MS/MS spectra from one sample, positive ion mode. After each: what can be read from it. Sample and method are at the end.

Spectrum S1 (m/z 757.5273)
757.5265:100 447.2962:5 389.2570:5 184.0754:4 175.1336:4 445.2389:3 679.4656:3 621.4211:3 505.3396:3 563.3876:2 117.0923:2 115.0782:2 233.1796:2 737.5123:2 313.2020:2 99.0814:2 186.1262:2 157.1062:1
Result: Tentative composition C42H75N2NaO6P+. Another ion of the same compound would help confirm this. Confidence 0.84. Retention 9.4 min.
Annotated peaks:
- 757.5265 = C42H75N2NaO6P+ precursor
- 621.4211 = C35H60NO6P+•
- 447.2962 = C20H45N2NaO5P+
- 445.2389 = C23H37NNaO4P+•
- 186.1262 = C11H17NNa+
- 175.1336 = C9H19O3+
- 117.0923 = C6H13O2+
- 99.0814 = C6H11O+

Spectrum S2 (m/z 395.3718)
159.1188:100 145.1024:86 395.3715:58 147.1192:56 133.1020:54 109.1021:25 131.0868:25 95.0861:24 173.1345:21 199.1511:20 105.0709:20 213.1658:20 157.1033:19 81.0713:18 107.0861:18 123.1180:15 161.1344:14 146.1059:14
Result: Tentative composition C29H47+. Likely class: Steroids and steroid derivatives. Confidence 0.88. Retention 9.2 min.
Annotated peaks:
- 395.3715 = C29H47+ precursor
- 213.1658 = C16H21+
- 173.1345 = C13H17+
- 161.1344 = C12H17+
- 159.1188 = C12H15+
- 145.1024 = C11H13+
- 133.1020 = C10H13+
- 131.0868 = C10H11+
- 123.1180 = C9H15+
- 109.1021 = C8H13+
- 107.0861 = C8H11+
- 105.0709 = C8H9+
- 95.0861 = C7H11+
- 81.0713 = C6H9+
Chance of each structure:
- Ikshusterol, CCC(CCC(C)C1CCC2C3C(O)C=C4CC(O)CCC4(C)C3CCC12C)C(C)C as [M+H-2H2O]+, p=19%
- Stigmast-4-ene-3,6-diol, CCC(CCC(C)C1CCC2C3CC(O)C4=CC(O)CCC4(C)C3CCC12C)C(C)C as [M+H-2H2O]+, p=4%
- CCC(CCC(C)C1CCC2C3C=CC4=CC=CCC4(C)C3CCC12C)C(C)C as [M+H]+, p=4%
- other, p=73%

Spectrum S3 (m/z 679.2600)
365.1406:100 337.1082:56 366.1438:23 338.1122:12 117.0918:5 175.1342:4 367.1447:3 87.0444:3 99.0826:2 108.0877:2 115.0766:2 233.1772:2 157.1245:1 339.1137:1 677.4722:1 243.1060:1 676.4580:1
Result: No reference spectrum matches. Formula candidates: C31H44NaO15+ 0.30. Retention 9.0 min.

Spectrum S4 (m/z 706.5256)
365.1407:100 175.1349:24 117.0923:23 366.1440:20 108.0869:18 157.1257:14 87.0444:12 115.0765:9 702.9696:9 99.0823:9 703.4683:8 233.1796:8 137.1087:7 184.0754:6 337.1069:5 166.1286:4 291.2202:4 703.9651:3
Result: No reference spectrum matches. Formula: undetermined. Fragments with one fitting formula: 137.1087 C8H13N2+, 117.0923 C6H13O2+, 115.0765 C6H11O2+, 87.0444 C4H7O2+. Retention 9.2 min.

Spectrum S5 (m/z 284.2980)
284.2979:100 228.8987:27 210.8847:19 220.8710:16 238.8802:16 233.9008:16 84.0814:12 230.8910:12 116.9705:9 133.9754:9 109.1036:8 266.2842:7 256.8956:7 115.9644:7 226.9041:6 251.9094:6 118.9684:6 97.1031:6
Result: Likely inorganic or metal-containing ion. Confidence 0.80. Retention 9.3 min.

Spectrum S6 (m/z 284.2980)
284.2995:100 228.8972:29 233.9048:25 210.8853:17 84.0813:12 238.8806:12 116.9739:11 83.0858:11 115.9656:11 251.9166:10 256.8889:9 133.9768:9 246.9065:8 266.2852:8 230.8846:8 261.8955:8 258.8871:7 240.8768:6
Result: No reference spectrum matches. Formula: undetermined. Fragments with one fitting formula: 84.0813 C5H10N+, 83.0858 C6H11+. Retention 9.3 min.

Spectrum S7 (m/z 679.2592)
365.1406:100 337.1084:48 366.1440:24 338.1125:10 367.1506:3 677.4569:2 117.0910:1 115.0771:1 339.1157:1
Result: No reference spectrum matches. Formula candidates: C33H43O15+ 0.17; C31H44NaO15+ 0.14. Retention 9.1 min.

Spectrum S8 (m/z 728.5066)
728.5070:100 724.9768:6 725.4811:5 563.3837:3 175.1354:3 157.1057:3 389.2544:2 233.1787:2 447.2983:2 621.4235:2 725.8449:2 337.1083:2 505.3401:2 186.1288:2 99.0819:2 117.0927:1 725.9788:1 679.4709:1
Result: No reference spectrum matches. Formula: undetermined. Fragments with one fitting formula: 117.0927 C6H13O2+, 99.0819 C6H11O+. Retention 9.2 min.

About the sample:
Organism: Homo sapiens
MS platform: maXis
Preparation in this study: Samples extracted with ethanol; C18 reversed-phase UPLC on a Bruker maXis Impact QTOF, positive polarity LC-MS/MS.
Sample metadata: method: C18 RP-UPLC maXis Impact positive mode; clinical group: healthy late preterm infant; material: oral cavity swab
Repository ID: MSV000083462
